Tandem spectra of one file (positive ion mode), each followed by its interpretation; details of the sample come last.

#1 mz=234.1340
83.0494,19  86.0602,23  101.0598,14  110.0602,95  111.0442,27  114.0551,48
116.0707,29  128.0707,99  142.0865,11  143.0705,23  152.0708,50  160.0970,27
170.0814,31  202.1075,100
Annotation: Precursor loses CH4O to 202.1075, C3H9NO2 to 143.0705. Assigned ions: 202.1075 C9H16NO4+, 128.0707 C6H10NO2+, 110.0602 C6H8NO+. [M+H]+ of C10H19NO5; a weak lead is N-(4-hydroxy-5,6-dimethoxy-2-methyloxan-3-yl)acetamide, COC1OC(C)C(NC(C)=O)C(O)C1OC or something close to it. Retention 2.6 min.

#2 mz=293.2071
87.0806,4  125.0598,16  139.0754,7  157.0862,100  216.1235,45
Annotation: Best ion formula, uncertain: C13H29N2O5+. Another ion of the same compound would help confirm this. Retention 2.6 min.

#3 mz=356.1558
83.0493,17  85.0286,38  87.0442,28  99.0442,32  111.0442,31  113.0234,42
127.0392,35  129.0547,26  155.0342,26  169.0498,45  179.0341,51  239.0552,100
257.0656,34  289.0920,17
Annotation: Fragment formulas: 239.0552 C11H11O6+, 179.0341 C9H7O4+. Ion C13H26NO10+, likely [M+NH4]+ of C13H22O10; structure open. Retention 2.7 min.

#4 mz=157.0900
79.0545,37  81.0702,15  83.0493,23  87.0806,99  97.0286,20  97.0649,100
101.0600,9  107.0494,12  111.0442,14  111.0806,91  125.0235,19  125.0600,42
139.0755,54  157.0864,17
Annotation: No formula scored well. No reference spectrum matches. Retention 2.7 min.

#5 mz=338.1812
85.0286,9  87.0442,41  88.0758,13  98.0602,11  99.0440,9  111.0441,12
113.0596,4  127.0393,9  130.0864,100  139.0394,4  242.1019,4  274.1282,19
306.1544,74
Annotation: Precursor loses CH4O to 306.1544. Ion C14H28NO8+, likely [M+H]+ of C14H27NO8; structure open. This scan alone may not settle the call. Retention 2.7 min.

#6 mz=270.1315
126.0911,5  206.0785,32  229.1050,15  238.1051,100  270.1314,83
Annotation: Precursor loses CH4O to 238.1051. Best ion formula, uncertain: C11H21NNaO5+. Retention 2.7 min.

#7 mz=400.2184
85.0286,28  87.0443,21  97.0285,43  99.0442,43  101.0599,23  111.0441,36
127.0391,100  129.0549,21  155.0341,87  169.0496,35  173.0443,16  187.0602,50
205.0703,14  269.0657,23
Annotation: Fragment formulas: 187.0602 C8H11O5+, 155.0341 C7H7O4+, 127.0391 C6H7O3+. Best ion formula, uncertain: C16H34NO10+. Retention 2.7 min.

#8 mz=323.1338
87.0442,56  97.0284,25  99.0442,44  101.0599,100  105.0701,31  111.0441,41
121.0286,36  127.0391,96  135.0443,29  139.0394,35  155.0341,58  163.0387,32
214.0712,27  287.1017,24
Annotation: Peaks explained: 155.0341 C7H7O4+, 127.0391 C6H7O3+, 101.0599 C5H9O2+. Best ion formula, uncertain: C13H23O9+. Retention 2.7 min.

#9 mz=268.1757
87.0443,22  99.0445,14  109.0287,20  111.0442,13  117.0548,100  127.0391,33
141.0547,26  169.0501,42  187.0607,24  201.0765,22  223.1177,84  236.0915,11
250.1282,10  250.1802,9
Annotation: Precursor loses C2H7N to 223.1177. Ion C11H26NO6+, likely [M+NH4]+ of C11H22O6; structure open. Retention 2.7 min.

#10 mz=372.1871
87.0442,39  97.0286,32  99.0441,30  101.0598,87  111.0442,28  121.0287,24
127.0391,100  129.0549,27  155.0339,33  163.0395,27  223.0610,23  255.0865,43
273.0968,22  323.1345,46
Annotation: Fragment formulas: 127.0391 C6H7O3+, 101.0598 C5H9O2+. Ion C14H30NO10+, likely [M+NH4]+ of C14H26O10; structure open. Retention 2.8 min.

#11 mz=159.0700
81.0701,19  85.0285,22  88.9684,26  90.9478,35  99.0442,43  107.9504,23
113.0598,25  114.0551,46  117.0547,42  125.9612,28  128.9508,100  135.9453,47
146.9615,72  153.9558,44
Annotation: Likely inorganic or metal-containing ion. This scan alone may not settle the call. Retention 2.8 min.

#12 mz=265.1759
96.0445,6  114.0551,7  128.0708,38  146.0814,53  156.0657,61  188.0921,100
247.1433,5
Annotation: Best ion formula, uncertain: C11H25N2O5+. Another ion of the same compound would help confirm this. Retention 2.9 min.

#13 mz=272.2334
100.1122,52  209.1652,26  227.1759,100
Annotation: Precursor loses C2H7N to 227.1759. Formula candidates: C14H30N3O2+ (100% of fragment height). The first would be C14H29N3O2 as [M+H]+. If C14H30N3O2+: assigned ions: 227.1759 C12H23N2O2+, 209.1652 C12H21N2O+, 100.1122 C6H14N+. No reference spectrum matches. Retention 2.9 min.

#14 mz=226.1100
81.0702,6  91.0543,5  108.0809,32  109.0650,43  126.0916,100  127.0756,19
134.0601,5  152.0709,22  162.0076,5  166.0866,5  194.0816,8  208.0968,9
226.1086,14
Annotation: Fragment formulas: 208.0968 C11H14NO3+, 152.0709 C8H10NO2+, 127.0756 C7H11O2+, 126.0916 C7H12NO+, 109.0650 C7H9O+, 108.0809 C7H10N+. Ion C11H16NO4+, likely [M+H]+ of C11H15NO4; structure open. Retention 2.9 min.

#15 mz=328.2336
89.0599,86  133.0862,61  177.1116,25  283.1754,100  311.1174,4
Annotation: Precursor loses C2H7N to 283.1754. Assigned ions: 283.1754 C12H27O7+, 133.0862 C6H13O3+, 89.0599 C4H9O2+. Tentatively CCOCCOCCOCCOCCOCCOCCO (C14H30O7, [M+NH4]+). Likely class: Organooxygen compounds. Retention 2.9 min.
Ranked candidates for C14H30O7 [M+NH4]+: CCOCCOCCOCCOCCOCCOCCO 0.62 | not listed 0.38

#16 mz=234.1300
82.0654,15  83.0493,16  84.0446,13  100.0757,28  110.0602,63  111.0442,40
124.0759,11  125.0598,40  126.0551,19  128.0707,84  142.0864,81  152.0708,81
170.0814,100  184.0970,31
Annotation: By mass alone: 82.0654 C5H8N+. No formula scored well. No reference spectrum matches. Retention 3.0 min.

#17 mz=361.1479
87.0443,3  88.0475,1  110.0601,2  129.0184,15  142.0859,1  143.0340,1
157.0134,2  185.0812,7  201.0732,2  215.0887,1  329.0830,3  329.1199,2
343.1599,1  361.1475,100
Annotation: Best ion formula, uncertain: C14H26NaO9+. Another ion of the same compound would help confirm this. Retention 3.0 min.

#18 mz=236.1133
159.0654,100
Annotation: Likely triacetin, CC(=O)OCC(COC(C)=O)OC(C)=O (C9H14O6, [M+NH4]+). Retention 3.0 min.
Ranked candidates for C9H14O6 [M+NH4]+: triacetin, CC(=O)OCC(COC(C)=O)OC(C)=O 0.81 | 1,1-diacetyloxypropan-2-yl acetate, CC(=O)OC(C)C(OC(C)=O)OC(C)=O 0.04 | not listed 0.15

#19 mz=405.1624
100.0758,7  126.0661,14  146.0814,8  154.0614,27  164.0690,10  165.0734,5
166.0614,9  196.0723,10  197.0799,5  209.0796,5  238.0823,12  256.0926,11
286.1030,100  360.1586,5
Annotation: By mass alone: 154.0614 C6H8N3O2+, 146.0814 C6H12NO3+, 126.0661 C5H8N3O+, 100.0758 C5H10NO+. Formula candidates: C15H25N4O9+ (90% of fragment height). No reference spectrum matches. Retention 3.0 min.

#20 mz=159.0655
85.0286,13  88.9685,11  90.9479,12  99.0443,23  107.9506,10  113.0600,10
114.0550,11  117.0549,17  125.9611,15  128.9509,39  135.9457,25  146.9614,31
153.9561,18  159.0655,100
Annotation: Precursor loses C2H2O to 117.0549, CH2O2 to 113.0600, C2H4O2 to 99.0443. Main product ions: 117.0549 C5H9O3+, 113.0600 C6H9O2+, 99.0443 C5H7O2+, 85.0286 C4H5O2+. Composition C7H11O4+; not identified further. May be an in-source fragment. Retention 3.0 min.

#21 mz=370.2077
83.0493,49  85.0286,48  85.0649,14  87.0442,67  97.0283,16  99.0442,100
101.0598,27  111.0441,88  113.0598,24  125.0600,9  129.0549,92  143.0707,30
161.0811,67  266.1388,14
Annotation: Best ion formula, uncertain: C15H32NO9+. Another ion of the same compound would help confirm this. Retention 3.0 min.

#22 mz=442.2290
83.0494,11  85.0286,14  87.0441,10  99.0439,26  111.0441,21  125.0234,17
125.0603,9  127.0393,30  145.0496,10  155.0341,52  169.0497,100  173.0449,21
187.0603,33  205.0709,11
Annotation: Fragment formulas: 187.0603 C8H11O5+, 169.0497 C8H9O4+, 155.0341 C7H7O4+, 127.0393 C6H7O3+, 111.0441 C6H7O2+, 99.0439 C5H7O2+. Ion C18H36NO11+, likely [M+NH4]+ of C18H32O11; structure open. Retention 3.1 min.

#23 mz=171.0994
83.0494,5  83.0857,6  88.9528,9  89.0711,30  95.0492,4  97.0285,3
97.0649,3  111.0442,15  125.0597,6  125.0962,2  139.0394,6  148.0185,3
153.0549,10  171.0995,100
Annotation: Composition C7H16NaO3+; not identified further. Another ion of the same compound would help confirm this. Retention 3.1 min.

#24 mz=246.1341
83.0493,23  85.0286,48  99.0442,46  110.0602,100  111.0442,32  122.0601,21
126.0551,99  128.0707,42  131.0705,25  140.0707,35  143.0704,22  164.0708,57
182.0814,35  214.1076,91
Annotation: Precursor loses CH4O to 214.1076. Ion C11H20NO5+, likely [M+H]+ of C11H19NO5; structure open. Retention 3.1 min.

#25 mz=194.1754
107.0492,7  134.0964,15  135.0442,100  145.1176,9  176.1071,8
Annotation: No formula scored well. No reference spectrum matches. Retention 3.1 min.

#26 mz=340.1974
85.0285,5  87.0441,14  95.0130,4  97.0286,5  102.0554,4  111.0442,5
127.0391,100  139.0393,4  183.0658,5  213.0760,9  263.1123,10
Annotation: Assigned ions: 263.1123 C11H19O7+, 127.0391 C6H7O3+, 111.0442 C6H7O2+, 97.0286 C5H5O2+, 87.0441 C4H7O2+, 85.0285 C4H5O2+. Ion C14H30NO8+, likely [M+NH4]+ of C14H26O8; structure open. Retention 3.1 min.

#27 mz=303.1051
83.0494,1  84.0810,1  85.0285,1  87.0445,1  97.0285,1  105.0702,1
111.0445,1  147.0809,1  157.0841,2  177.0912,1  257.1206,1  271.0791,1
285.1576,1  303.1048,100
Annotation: Precursor loses CH4O to 271.0791. By mass alone: 111.0445 C6H7O2+, 105.0702 C8H9+, 97.0285 C5H5O2+, 87.0445 C4H7O2+, 85.0285 C4H5O2+, 84.0810 C5H10N+, 83.0494 C5H7O+. Possible markers: 84.0810 (lysine or pipecolate immonium). No formula scored well. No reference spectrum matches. Retention 3.2 min.

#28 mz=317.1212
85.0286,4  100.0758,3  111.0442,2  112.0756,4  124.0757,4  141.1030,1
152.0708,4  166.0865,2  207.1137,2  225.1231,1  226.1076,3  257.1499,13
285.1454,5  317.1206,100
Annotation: Best ion formula, uncertain: C12H22NaO8+. Another ion of the same compound would help confirm this. Retention 3.2 min.

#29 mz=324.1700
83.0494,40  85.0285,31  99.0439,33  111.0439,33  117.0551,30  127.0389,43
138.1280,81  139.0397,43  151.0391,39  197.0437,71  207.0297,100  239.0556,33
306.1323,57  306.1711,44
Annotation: By mass alone: 138.1280 C9H16N+, 117.0551 C5H9O3+, 111.0439 C6H7O2+, 99.0439 C5H7O2+, 85.0285 C4H5O2+, 83.0494 C5H7O+. No formula scored well. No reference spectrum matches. Retention 3.3 min.

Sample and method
Source given for the study: environmental samples
Mass spectrometer: Q Exactive
Material: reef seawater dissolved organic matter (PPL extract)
Extract: solid-phase extraction (PPL)
Setting: coral reef, Moorea
Study: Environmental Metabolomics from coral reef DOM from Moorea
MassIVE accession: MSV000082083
